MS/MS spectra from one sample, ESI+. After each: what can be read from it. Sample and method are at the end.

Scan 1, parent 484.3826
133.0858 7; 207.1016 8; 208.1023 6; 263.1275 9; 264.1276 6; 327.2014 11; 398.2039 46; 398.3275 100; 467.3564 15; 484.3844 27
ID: Tentative composition C24H54NO8+. A better scan would help confirm this. Estimated probability 0.56. Eluted at 1.1 min.
Fragment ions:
- m/z 484.3844 precursor
- m/z 467.3564 C24H51O8+
- m/z 398.3275 C23H44NO4+
- m/z 327.2014 C14H31O8+
- m/z 207.1016 C12H15O3+
- m/z 133.0858 C6H13O3+

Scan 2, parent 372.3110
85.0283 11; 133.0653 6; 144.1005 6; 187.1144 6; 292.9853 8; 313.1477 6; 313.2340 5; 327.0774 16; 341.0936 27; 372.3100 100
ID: Tentative composition C21H42NO4+. A better scan would help confirm this. Eluted at 1.1 min.

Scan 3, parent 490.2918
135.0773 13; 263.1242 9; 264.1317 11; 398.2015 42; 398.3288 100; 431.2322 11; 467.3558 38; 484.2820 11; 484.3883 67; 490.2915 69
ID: Tentative composition C22H46NNaO7P+. A better scan would help confirm this. Much of the strong signal is not assigned to this ion. Eluted at 1.1 min.

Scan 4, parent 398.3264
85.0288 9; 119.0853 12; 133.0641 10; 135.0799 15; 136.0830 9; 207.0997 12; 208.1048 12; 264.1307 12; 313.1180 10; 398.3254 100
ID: Tentative composition C23H44NO4+. Eluted at 1.1 min.

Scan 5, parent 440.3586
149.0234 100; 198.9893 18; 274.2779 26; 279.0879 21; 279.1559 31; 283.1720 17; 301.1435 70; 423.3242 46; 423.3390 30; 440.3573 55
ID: Tentative composition C22H50NO7+. The call may need more than this one scan. Eluted at 1.2 min.

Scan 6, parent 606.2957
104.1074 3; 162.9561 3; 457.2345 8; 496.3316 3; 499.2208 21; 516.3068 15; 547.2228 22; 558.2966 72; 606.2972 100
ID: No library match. Ranked ion formulas (unconfirmed): C30H50KNO7P+ (100% of fragment height). The first would be C30H50NO7P as [M+K]+. Assuming C30H50KNO7P+: main product ions: 547.2228 C27H41KO7P+, 499.2208 C23H41KO7P+, 162.9561 C2H5KO4P+, 104.1074 C5H14NO+. Neutral losses: C3H9N to 547.2228. Eluted at 1.2 min.

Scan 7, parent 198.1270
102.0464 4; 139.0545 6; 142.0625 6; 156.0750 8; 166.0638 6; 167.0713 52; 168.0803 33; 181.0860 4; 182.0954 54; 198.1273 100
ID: Tentative composition C14H16N+. The call may need more than this one scan. Eluted at 1.1 min.

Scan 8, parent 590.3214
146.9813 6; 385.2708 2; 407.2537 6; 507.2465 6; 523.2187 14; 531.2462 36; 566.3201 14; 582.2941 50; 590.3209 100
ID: Ion formula C30H50NNaO7P+; adduct and structure open. Eluted at 1.1 min.

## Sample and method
Organism or sample type: Mus musculus
This injection: time: 10 months; treatment: maternal Western high-fat diet, no BPA; material: plasma
Project: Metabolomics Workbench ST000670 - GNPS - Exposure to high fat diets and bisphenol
